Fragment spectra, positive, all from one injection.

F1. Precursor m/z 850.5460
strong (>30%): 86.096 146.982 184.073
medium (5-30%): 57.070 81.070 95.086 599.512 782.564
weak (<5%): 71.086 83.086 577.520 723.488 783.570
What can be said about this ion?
Low-mass fragments fit 95.086 C7H11+, 86.096 C5H12N+, 81.070 C6H9+, 57.070 C4H9+. Retention 7.7 min.

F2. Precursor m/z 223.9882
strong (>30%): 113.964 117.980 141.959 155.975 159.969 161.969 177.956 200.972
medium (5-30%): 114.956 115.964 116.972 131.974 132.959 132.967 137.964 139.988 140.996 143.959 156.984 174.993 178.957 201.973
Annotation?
Likely inorganic or metal-containing ion. Confidence 0.80. Retention 7.7 min.

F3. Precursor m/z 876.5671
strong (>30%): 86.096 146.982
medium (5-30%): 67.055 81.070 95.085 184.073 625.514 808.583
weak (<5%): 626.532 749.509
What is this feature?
Low-mass fragments fit 95.085 C7H11+, 86.096 C5H12N+, 81.070 C6H9+, 67.055 C5H7+. Retention 7.6 min.

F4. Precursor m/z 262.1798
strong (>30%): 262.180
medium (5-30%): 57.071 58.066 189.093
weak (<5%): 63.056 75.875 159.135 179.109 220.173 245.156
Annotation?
Tentative composition C16H24NO2+. This scan alone may not settle the call. Confidence 0.77. Retention 7.6 min.
Chance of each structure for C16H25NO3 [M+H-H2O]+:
- Axomadol, COc1cccc(C2(O)CC(O)CCC2CN(C)C)c1, p=0.17
- not listed, p=0.83
Peak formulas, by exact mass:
- 57.071 C4H9+
- 58.066 C3H8N+
- 262.180 C16H24NO2+ precursor

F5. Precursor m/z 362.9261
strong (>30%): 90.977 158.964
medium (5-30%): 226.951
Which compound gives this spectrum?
Reads as salt cluster ion (C5H5O10Na6+). Confidence 0.94. Retention 7.6 min.

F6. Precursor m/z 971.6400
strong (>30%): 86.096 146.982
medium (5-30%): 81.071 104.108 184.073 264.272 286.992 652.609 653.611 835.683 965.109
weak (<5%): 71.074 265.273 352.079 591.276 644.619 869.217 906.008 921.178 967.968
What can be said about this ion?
Low-mass fragments fit 104.108 C5H14NO+, 86.096 C5H12N+, 81.071 C6H9+. Retention 7.7 min.

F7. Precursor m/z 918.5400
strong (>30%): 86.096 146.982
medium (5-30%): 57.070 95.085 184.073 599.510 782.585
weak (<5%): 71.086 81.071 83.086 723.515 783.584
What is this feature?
Low-mass fragments fit 95.085 C7H11+, 86.096 C5H12N+, 57.070 C4H9+. Retention 7.7 min.

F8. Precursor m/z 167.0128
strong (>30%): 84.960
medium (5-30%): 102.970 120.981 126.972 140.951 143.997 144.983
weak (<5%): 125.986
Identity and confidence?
Likely inorganic or metal-containing ion. Confidence 0.80. Retention 7.7 min.

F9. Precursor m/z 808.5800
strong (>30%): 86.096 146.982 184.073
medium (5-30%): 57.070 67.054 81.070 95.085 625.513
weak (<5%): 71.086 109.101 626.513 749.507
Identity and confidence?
Tentative composition C44H84NNaO8P+. Likely class: Glycerophospholipids. Confidence 0.77. Retention 7.7 min.
Peak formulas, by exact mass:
- 57.070 C4H9+
- 67.054 C5H7+
- 71.086 C5H11+
- 81.070 C6H9+
- 86.096 C5H12N+
- 95.085 C7H11+
- 109.101 C8H13+
- 146.982 C2H5NaO4P+
- 749.507 C41H75NaO8P+ (loss of C3H9N)

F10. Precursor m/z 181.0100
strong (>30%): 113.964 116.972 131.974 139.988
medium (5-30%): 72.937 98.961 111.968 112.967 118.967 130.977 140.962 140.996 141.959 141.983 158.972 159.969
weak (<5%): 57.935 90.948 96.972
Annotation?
Likely inorganic or metal-containing ion. Confidence 0.80. Retention 7.7 min.

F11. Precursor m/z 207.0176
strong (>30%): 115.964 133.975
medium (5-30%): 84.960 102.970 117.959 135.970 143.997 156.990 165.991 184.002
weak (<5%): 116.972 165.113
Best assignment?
Likely inorganic or metal-containing ion. Confidence 0.80. Retention 7.7 min.

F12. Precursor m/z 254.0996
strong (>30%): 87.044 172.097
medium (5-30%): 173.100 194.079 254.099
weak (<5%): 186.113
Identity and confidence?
Tentatively 2-[acetyl(2-acetyloxyethyl)amino]ethyl acetate, CC(=O)OCCN(CCOC(C)=O)C(C)=O (C10H17NO5, [M+Na]+). Likely class: Carboxylic acids and derivatives. Confidence 0.65. Retention 7.6 min.
Chance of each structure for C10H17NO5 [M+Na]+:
- 2-[acetyl(2-acetyloxyethyl)amino]ethyl acetate, CC(=O)OCCN(CCOC(C)=O)C(C)=O, p=0.65
- not listed, p=0.35
Peak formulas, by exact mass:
- 87.044 C4H7O2+
- 172.097 C8H14NO3+ (loss of C2H3NaO2)
- 186.113 C9H16NO3+ (loss of CHNaO2)
- 194.079 C8H13NNaO3+ (loss of C2H4O2)
- 254.099 C10H17NNaO5+ precursor

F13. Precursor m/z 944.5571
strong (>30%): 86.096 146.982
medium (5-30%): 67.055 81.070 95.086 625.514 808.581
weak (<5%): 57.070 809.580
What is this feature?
Low-mass fragments fit 95.086 C7H11+, 86.096 C5H12N+, 81.070 C6H9+, 67.055 C5H7+. Retention 7.6 min.

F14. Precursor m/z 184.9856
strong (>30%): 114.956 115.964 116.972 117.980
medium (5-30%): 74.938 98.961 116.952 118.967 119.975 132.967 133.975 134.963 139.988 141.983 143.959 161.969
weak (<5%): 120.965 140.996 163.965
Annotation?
Likely inorganic or metal-containing ion. Confidence 0.80. Retention 7.7 min.

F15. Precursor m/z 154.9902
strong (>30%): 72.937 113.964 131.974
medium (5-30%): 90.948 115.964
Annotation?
Likely inorganic or metal-containing ion. Confidence 0.80. Retention 7.7 min.

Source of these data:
Source: Homo sapiens
Acquired on: Q Exactive
Preparation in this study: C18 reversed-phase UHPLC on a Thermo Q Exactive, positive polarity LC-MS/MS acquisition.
Method: C18 RP-UHPLC, positive mode, Q Exactive
Material: blood plasma
Study: ONR HumanStudy
Tags: Sleep
Accession: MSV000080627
